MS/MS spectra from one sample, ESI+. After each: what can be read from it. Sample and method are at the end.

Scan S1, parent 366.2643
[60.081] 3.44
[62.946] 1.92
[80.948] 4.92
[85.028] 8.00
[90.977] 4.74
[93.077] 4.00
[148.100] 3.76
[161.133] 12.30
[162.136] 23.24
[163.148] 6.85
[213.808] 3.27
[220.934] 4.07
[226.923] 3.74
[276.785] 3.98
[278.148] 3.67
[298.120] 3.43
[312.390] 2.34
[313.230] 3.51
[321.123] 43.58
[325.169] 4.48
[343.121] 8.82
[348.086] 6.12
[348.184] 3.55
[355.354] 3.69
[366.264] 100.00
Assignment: Composition C21H36NO4+; not identified further. A better scan would help confirm this. CE 20.

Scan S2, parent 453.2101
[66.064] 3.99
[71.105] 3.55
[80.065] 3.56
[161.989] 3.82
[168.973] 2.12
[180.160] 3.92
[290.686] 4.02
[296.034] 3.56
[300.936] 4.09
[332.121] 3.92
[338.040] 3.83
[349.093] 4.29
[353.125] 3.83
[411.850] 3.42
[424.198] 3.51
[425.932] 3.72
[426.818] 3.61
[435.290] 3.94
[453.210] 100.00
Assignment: Tentative composition C18H38KO10+. This ion alone may not settle the call. CE 20.

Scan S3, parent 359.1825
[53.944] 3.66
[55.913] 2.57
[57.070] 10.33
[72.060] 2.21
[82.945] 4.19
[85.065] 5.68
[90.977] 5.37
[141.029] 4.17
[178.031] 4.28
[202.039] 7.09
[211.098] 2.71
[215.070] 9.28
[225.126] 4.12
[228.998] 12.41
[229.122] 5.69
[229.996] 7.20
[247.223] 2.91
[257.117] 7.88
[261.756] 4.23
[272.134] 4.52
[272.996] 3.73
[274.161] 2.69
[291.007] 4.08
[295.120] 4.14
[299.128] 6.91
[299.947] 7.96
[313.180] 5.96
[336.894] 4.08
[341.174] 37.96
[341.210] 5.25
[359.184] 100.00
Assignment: Low-mass fragments fit 141.029 C5H5N2O3+, 85.065 C5H9O+, 57.070 C4H9+. CE 25.

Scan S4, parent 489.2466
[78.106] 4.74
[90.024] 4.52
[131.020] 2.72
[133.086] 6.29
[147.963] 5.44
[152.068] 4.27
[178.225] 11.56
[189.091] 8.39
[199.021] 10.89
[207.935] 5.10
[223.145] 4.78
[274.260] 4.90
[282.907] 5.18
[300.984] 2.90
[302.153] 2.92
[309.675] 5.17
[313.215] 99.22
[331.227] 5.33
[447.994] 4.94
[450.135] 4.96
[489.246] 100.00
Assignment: Tentatively Androsterone glucuronide, CC12CCC3C(CCC4CC(OC5OC(C(=O)O)C(O)C(O)C5O)CCC43C)C1CCC2=O or a related isomer (C25H38O8, [M+Na]+). CE 20.
Ranked candidates for C25H38O8 [M+Na]+: 0.44 Androsterone glucuronide, CC12CCC3C(CCC4CC(OC5OC(C(=O)O)C(O)C(O)C5O)CCC43C)C1CCC2=O; 0.56 something else
Fragment ions: 133.086 C6H13O3+; 189.091 C12H13O2+; 199.021 C6H8NaO6+; 313.215 C19H30NaO2+ (C6H8O6 lost); 331.227 C21H31O3+ (C4H7NaO5 lost); 489.246 precursor

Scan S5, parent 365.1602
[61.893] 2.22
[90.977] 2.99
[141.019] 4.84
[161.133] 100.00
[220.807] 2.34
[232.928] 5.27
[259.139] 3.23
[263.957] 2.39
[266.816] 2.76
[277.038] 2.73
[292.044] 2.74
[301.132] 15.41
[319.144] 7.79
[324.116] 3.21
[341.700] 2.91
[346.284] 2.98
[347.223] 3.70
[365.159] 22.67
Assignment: Tentative composition C19H25O7+. A better scan would help confirm this. CE 25.
Ranked candidates: 0.25 CC(C)Cc1ccc(C(C)C(=O)OC2OC(C(=O)O)C(O)C(O)C2O)cc1 as [M+H-H2O]+; 0.08 CC(C)Cc1ccc(C(C)C(=O)OCC(O)C2OC(=O)C(O)=C2O)cc1 as [M+H]+; 0.06 CC(C)Cc1ccc(C(C)C(=O)OC2C(=O)C(=O)OC2C(O)CO)cc1 as [M+H]+; 0.61 something else
Fragment ions: 141.019 C6H5O4+; 161.133 C12H17+; 365.159 precursor

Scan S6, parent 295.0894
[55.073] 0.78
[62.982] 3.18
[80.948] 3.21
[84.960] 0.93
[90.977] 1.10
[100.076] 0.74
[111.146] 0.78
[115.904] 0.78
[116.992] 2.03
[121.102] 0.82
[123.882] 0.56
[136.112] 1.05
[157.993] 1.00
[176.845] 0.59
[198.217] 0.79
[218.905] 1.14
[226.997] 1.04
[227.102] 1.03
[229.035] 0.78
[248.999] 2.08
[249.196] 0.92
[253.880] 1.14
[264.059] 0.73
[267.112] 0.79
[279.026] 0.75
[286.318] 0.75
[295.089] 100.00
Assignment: Low-mass fragments fit 100.076 C5H10NO+. CE 25.

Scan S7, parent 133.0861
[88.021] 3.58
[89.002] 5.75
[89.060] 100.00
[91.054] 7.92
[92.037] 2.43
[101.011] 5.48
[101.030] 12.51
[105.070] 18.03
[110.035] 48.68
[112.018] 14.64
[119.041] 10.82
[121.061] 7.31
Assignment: Composition C6H13O3+; not identified further. Possibly formed in the source. CE 10.

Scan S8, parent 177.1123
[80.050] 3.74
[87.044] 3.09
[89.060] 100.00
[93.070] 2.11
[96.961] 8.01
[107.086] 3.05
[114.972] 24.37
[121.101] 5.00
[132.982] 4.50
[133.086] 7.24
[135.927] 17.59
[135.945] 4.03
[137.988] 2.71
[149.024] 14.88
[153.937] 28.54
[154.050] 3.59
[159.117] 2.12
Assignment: Possibly a dimer of the ion at 89.060. Formula candidates: C8H17O4+ 0.11. Low-mass fragments fit 133.086 C6H13O3+, 89.060 C4H9O2+. Often a marker: 89.060 (polyethylene glycol unit); isomers are possible. CE 20.

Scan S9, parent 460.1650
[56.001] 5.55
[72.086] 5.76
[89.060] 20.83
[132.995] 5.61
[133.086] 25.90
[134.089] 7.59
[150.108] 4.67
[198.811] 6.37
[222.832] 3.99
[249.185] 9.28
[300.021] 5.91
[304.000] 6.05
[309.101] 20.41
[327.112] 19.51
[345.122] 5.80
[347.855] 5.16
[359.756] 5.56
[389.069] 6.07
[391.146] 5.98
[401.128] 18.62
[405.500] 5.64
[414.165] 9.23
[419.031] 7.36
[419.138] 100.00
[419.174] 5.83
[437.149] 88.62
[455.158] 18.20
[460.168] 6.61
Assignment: Low-mass fragments fit 133.086 C6H13O3+, 89.060 C4H9O2+. Often a marker: 133.086 (polyethylene glycol unit), 89.060 (polyethylene glycol unit); isomers are possible. CE 20.

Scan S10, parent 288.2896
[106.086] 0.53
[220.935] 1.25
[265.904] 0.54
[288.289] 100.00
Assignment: Tentative composition C17H38NO2+. A better scan would help confirm this. CE 10.

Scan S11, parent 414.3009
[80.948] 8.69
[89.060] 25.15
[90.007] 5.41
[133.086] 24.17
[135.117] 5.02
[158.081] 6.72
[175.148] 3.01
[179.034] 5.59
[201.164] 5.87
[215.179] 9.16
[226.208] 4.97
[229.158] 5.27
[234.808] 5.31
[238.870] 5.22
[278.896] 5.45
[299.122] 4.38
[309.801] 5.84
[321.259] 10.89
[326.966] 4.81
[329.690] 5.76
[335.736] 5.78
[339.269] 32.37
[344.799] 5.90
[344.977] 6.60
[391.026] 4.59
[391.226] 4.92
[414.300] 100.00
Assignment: Likely formula C26H39NO3 ([M+H]+, ion C26H40NO3+). CE 20.
Fragment ions: 135.117 C10H15+; 158.081 C7H12NO3+; 175.148 C13H19+; 201.164 C15H21+; 215.179 C16H23+ (C10H17NO3 lost); 229.158 C16H21O+ (C10H19NO2 lost); 339.269 C24H35O+ (C2H5NO2 lost); 414.300 precursor

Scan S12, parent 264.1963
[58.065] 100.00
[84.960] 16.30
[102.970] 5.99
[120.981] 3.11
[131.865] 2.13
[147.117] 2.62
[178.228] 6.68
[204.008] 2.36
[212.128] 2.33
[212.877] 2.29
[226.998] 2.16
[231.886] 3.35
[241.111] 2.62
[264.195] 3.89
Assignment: [M+H]+ of C16H25NO2; best candidate, uncertain: Tramadol, COc1cccc(C2(O)CCCCC2CN(C)C)c1. A better scan would help confirm this. CE 25.
Ranked candidates for C16H25NO2 [M+H]+: 0.52 Tramadol, COc1cccc(C2(O)CCCCC2CN(C)C)c1; 0.11 CC1CCCC(CN(C)C)C1(O)c1cccc(O)c1; 0.10 Desvenlafaxine, CN(C)CC(c1ccc(O)cc1)C1(O)CCCCC1; 0.03 CC1CCC(CN(C)C)C(O)(c2cccc(O)c2)C1; 0.24 something else
Fragment ions: 58.065 C3H8N+; 264.195 precursor

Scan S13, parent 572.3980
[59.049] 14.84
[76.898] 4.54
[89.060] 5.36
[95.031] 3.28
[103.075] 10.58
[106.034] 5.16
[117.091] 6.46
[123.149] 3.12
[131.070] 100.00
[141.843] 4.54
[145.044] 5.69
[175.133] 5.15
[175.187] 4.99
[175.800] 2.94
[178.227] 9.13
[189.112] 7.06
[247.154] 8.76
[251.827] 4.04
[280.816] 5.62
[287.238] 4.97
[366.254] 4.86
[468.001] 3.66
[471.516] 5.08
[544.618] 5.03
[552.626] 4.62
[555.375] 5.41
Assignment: Formula candidates: C31H58NO6S+ 0.10. Low-mass fragments fit 131.070 C6H11O3+, 117.091 C6H13O2+, 103.075 C5H11O2+, 89.060 C4H9O2+, 59.049 C3H7O+. CE 20.

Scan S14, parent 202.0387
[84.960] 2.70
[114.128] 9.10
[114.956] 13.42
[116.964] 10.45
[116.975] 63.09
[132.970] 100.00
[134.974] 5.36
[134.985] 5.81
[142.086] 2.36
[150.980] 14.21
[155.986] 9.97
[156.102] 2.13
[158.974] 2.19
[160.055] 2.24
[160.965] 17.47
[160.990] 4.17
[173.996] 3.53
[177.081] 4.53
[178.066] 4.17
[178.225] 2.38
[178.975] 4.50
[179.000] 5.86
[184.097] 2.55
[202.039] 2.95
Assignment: Likely inorganic or metal-containing ion. CE 25.

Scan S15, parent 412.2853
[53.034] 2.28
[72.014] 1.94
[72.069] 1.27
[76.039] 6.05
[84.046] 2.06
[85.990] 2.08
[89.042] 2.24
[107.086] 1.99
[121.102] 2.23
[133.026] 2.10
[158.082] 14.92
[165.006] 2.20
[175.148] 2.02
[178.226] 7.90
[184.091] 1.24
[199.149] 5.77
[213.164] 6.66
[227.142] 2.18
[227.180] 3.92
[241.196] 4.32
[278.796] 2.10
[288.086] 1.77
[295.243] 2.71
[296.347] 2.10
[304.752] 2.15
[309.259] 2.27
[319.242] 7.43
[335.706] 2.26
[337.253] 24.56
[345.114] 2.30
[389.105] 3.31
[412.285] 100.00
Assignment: Likely formula C26H37NO3 ([M+H]+, ion C26H38NO3+). CE 25.
Fragment ions: 76.039 C2H6NO2+; 107.086 C8H11+; 121.102 C9H13+; 158.082 C7H12NO3+; 175.148 C13H19+; 199.149 C15H19+; 213.164 C16H21+ (C10H17NO3 lost); 227.180 C17H23+ (C9H15NO3 lost); 241.196 C18H25+ (C8H13NO3 lost); 295.243 C22H31+ (C4H7NO3 lost); 309.259 C23H33+ (C3H5NO3 lost); 319.242 C24H31+ (C2H7NO3 lost); 337.253 C24H33O+ (C2H5NO2 lost); 412.285 precursor

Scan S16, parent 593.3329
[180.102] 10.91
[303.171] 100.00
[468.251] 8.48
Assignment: [M+H]+ of C33H44N4O6; best candidate, uncertain: Urobilinogen, CCC1=C(C)C(Cc2[nH]c(Cc3[nH]c(CC4NC(=O)C(C)=C4CC)c(C)c3CCC(=O)O)c(CCC(=O)O)c2C)NC1=O. Likely class: Tetrapyrroles and derivatives. CE 20.
Ranked candidates for C33H44N4O6 [M+H]+: 0.70 Urobilinogen, CCC1=C(C)C(Cc2[nH]c(Cc3[nH]c(CC4NC(=O)C(C)=C4CC)c(C)c3CCC(=O)O)c(CCC(=O)O)c2C)NC1=O; 0.06 CCC1=C(C)C(Cc2[nH]c(Cc3[nH]c(CC4NC(=O)C(CC)=C4C)c(C)c3CCC(=O)O)c(CCC(=O)O)c2C)NC1=O; 0.24 something else
Fragment ions: 180.102 C10H14NO2+; 303.171 C17H23N2O3+; 468.251 C26H34N3O5+ (C7H11NO lost)

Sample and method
Source given for the study: Homo sapiens
Data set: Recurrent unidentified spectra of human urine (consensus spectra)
